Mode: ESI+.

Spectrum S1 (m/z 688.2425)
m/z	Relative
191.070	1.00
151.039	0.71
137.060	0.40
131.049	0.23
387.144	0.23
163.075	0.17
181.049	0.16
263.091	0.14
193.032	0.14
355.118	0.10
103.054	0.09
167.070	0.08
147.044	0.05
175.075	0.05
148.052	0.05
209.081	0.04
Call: Tentative composition C34H42NO12S+. Estimated probability 0.53. RT 8.8 min.
Assigned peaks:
  103.054 C8H7+
  131.049 C9H7O+
  137.060 C8H9O2+
  147.044 C9H7O2+
  151.039 C8H7O3+
  163.075 C10H11O2+
  167.070 C9H11O3+
  175.075 C11H11O2+
  181.049 C9H9O4+
  191.070 C11H11O3+
  193.032 C10H9O2S+
  209.081 C11H13O4+
  263.091 C14H15O5+
  355.118 C20H19O6+
  387.144 C21H23O7+

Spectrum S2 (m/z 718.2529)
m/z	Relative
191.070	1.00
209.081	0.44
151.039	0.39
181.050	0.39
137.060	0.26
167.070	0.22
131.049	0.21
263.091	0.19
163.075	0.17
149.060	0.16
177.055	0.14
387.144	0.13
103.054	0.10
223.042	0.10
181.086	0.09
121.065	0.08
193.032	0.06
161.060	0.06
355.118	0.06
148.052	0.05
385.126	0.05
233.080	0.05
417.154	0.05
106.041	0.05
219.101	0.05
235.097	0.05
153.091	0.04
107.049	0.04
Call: Formula candidates: C29H45NNaO18+ (100% of fragment height); C31H44NO18+ (97% of fragment height). By mass alone: 121.065 C8H9O+, 103.054 C8H7+. RT 8.8 min.

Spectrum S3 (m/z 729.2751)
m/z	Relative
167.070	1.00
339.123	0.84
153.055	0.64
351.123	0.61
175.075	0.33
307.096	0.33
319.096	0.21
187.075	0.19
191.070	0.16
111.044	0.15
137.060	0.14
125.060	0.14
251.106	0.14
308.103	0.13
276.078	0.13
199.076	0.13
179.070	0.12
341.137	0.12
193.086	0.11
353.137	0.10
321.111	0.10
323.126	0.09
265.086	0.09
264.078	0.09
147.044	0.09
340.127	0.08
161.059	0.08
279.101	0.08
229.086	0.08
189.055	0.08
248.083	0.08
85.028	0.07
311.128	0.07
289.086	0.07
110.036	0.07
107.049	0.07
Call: Ion C37H45O15+, likely [M+H]+ of C37H44O15; structure open. Estimated probability 0.72. RT 8.8 min.
Assigned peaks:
  85.028 C4H5O2+
  107.049 C7H7O+
  111.044 C6H7O2+
  125.060 C7H9O2+
  137.060 C8H9O2+
  147.044 C9H7O2+
  153.055 C8H9O3+
  161.059 C10H9O2+
  167.070 C9H11O3+
  175.075 C11H11O2+
  179.070 C10H11O3+
  187.075 C12H11O2+
  189.055 C11H9O3+
  191.070 C11H11O3+
  193.086 C11H13O3+
  199.076 C13H11O2+
  229.086 C14H13O3+
  251.106 C17H15O2+
  265.086 C17H13O3+
  276.078 C18H12O3+•
  279.101 C18H15O3+
  289.086 C19H13O3+
  307.096 C19H15O4+
  308.103 C19H16O4+•
  311.128 C19H19O4+
  319.096 C20H15O4+
  321.111 C20H17O4+
  323.126 C20H19O4+
  339.123 C20H19O5+
  341.137 C20H21O5+
  351.123 C21H19O5+
  353.137 C21H21O5+

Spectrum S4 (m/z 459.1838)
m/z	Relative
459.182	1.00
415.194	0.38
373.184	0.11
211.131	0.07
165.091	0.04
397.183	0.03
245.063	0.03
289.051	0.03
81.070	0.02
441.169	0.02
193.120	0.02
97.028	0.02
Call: Ion C19H32NaO11+, likely [M+Na]+ of C19H32O11; structure open. Estimated probability 0.85. RT 8.9 min.
Assigned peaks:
  81.070 C6H9+
  97.028 C5H5O2+
  165.091 C10H13O2+
  193.120 C10H18NaO2+
  211.131 C10H20NaO3+
  245.063 C8H14NaO7+
  373.184 C16H30NaO8+ loss of C3H2O3
  397.183 C18H30NaO8+ loss of CH2O3
  415.194 C18H32NaO9+ loss of CO2
  459.182 precursor

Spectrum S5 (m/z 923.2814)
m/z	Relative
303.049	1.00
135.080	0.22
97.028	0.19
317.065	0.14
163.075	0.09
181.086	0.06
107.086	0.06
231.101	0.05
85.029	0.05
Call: Tentative composition C42H51O23+. Estimated probability 0.66. RT 8.9 min.
Assigned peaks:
  85.029 C4H5O2+
  97.028 C5H5O2+
  107.086 C8H11+
  135.080 C9H11O+
  163.075 C10H11O2+
  181.086 C10H13O3+
  231.101 C14H15O3+
  303.049 C15H11O7+
  317.065 C16H13O7+

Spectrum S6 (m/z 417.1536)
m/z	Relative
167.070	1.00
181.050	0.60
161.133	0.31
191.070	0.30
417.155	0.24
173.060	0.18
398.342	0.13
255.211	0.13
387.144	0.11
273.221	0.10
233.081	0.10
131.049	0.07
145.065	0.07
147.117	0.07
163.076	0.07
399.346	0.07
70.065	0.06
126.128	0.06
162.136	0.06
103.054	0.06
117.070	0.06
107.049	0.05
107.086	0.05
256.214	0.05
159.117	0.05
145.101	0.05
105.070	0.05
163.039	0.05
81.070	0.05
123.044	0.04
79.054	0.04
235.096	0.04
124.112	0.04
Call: Tentative composition C22H25O8+. Estimated probability 0.78. RT 9.0 min.
Ranked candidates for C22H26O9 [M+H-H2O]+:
  Ciwujiatone, COc1cc(C(=O)C2COC(c3cc(OC)c(O)c(OC)c3)C2CO)cc(OC)c1O (30%)
  other (70%)
Assigned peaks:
  79.054 C6H7+
  81.070 C6H9+
  103.054 C8H7+
  105.070 C8H9+
  107.049 C7H7O+
  107.086 C8H11+
  117.070 C9H9+
  123.044 C7H7O2+
  131.049 C9H7O+
  145.065 C10H9O+
  145.101 C11H13+
  147.117 C11H15+
  159.117 C12H15+
  161.133 C12H17+
  163.039 C9H7O3+
  163.076 C10H11O2+
  167.070 C9H11O3+
  173.060 C11H9O2+
  181.050 C9H9O4+
  191.070 C11H11O3+
  233.081 C13H13O4+
  235.096 C13H15O4+
  387.144 C21H23O7+ loss of CH2O
  417.155 precursor

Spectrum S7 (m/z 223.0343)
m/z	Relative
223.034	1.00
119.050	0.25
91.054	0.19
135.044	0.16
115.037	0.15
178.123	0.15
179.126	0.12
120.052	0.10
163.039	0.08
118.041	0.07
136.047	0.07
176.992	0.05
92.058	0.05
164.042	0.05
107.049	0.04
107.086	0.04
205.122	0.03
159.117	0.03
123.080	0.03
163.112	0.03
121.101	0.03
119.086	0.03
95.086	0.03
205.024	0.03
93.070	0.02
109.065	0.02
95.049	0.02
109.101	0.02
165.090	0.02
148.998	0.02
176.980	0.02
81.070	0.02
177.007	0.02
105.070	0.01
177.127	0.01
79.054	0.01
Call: Ion formula C5H13NaO6P+; adduct and structure open. This ion alone may not settle the call. RT 9.0 min.

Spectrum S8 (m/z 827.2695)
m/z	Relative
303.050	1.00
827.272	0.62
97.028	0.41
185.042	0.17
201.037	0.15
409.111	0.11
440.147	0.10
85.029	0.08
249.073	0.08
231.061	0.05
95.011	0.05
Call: By mass alone: 97.028 C5H5O2+, 85.029 C4H5O2+. RT 9.1 min.

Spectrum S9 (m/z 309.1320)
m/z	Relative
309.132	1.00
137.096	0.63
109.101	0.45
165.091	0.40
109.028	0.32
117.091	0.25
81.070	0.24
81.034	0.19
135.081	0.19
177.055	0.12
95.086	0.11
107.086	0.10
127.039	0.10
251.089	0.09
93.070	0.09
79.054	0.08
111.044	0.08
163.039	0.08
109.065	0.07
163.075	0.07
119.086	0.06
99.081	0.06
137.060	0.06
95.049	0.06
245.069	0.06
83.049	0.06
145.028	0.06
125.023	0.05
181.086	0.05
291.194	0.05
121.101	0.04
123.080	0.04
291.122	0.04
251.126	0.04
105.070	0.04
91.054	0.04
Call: Ion C16H21O6+, likely [M+H]+ of C16H20O6; structure open. Estimated probability 0.72. RT 9.1 min.
Assigned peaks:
  79.054 C6H7+
  81.034 C5H5O+
  81.070 C6H9+
  83.049 C5H7O+
  91.054 C7H7+
  93.070 C7H9+
  95.049 C6H7O+
  95.086 C7H11+
  99.081 C6H11O+
  105.070 C8H9+
  107.086 C8H11+
  109.028 C6H5O2+
  109.065 C7H9O+
  109.101 C8H13+
  111.044 C6H7O2+
  117.091 C6H13O2+
  119.086 C9H11+
  121.101 C9H13+
  123.080 C8H11O+
  125.023 C6H5O3+
  127.039 C6H7O3+
  135.081 C9H11O+
  137.060 C8H9O2+
  137.096 C9H13O+
  145.028 C9H5O2+
  163.039 C9H7O3+
  163.075 C10H11O2+
  165.091 C10H13O2+
  177.055 C10H9O3+
  181.086 C10H13O3+
  291.122 C16H19O5+ loss of H2O
  309.132 precursor

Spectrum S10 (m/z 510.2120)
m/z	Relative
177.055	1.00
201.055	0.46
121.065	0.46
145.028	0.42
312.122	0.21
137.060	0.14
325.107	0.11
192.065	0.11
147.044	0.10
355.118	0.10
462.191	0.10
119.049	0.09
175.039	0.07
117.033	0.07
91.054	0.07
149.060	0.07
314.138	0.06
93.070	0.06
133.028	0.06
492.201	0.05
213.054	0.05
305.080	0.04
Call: [M+H]+ of C28H31NO8, probably Erythro-canabisine H, COc1cc(C(O)C(CO)Oc2ccc(C=CC(=O)NCCc3ccc(O)cc3)cc2OC)ccc1O. Likely class: Lignan glycosides. Estimated probability 0.75. RT 9.2 min.
Ranked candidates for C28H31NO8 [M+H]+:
  Erythro-canabisine H, COc1cc(C(O)C(CO)Oc2ccc(C=CC(=O)NCCc3ccc(O)cc3)cc2OC)ccc1O (75%)
  other (25%)
Assigned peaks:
  91.054 C7H7+ benzyl/tropylium
  93.070 C7H9+
  117.033 C8H5O+
  119.049 C8H7O+
  121.065 C8H9O+ from *CCc1ccc(O)cc1
  133.028 C8H5O2+
  137.060 C8H9O2+
  145.028 C9H5O2+
  147.044 C9H7O2+ coumaroyl acylium
  149.060 C9H9O2+
  175.039 C10H7O3+
  177.055 C10H9O3+ feruloyl acylium
  192.065 C10H10NO3+
  201.055 C12H9O3+
  213.054 C13H9O3+
  305.080 C19H13O4+
  312.122 C18H18NO4+ from *Oc1ccc(C=CC(=O)NCCc2ccc(O)cc2)cc1OC
  314.138 C18H20NO4+ from *Oc1ccc(C=CC(=O)NCCc2ccc(O)cc2)cc1OC
  325.107 C19H17O5+
  355.118 C20H19O6+
  462.191 C27H28NO6+ loss of CH4O2
  492.201 C28H30NO7+ loss of H2O

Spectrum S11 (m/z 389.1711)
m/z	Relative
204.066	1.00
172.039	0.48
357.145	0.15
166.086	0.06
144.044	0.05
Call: Ion C20H25N2O6+, likely [M+H]+ of C20H24N2O6; structure open. Estimated probability 0.73. RT 9.3 min.
Assigned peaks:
  144.044 C9H6NO+
  166.086 C9H12NO2+
  172.039 C10H6NO2+
  204.066 C11H10NO3+
  357.145 C19H21N2O5+ loss of CH4O

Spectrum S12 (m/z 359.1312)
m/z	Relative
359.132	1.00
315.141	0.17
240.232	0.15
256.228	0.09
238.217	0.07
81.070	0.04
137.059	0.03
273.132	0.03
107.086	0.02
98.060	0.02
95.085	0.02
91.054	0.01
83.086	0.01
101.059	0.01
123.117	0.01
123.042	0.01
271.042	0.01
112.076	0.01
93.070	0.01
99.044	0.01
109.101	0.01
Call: Tentative composition C14H24NaO9+. This ion alone may not settle the call. RT 9.3 min.

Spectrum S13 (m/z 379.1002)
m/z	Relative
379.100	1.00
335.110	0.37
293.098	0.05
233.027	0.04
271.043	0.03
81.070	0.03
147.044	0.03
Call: Ion C16H20NaO9+, likely [M+Na]+ of C16H20O9; structure open. Estimated probability 0.83. RT 9.3 min.
Ranked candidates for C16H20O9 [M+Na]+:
  O=C(O)CC(=O)OCC1OC(OCc2ccccc2)C(O)C(O)C1O (49%)
  other (51%)
Assigned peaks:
  81.070 C6H9+
  147.044 C9H7O2+
  233.027 C6H10NaO8+
  271.043 C9H12NaO8+
  335.110 C15H20NaO7+ loss of CO2
  379.100 precursor

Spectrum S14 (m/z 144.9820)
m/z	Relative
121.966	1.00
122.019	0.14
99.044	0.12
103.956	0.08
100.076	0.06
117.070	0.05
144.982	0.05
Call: Reads as inorganic or metal-containing ion. Estimated probability 0.80. RT 9.4 min.

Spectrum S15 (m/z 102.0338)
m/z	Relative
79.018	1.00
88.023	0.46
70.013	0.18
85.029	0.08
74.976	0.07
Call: No confident match or formula. RT 9.4 min.

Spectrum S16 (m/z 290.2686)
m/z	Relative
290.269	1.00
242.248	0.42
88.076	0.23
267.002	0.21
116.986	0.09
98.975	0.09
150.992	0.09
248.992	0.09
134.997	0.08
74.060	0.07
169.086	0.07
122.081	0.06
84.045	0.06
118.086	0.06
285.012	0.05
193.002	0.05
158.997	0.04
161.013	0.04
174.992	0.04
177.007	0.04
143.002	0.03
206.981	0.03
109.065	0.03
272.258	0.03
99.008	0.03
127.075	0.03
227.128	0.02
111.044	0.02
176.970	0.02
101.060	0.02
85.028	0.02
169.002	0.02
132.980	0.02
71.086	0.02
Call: Tentative composition C16H36NO3+. RT 9.5 min.

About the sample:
Species: Solanum lycopersicum
Mass spectrometer: Q Exactive
Method: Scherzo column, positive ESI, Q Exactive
Extract: methanol-water (1:1)
Material: Stem
Dataset: Tomato Endophyte Positive Mode
Keywords: Tomato, Endophyte
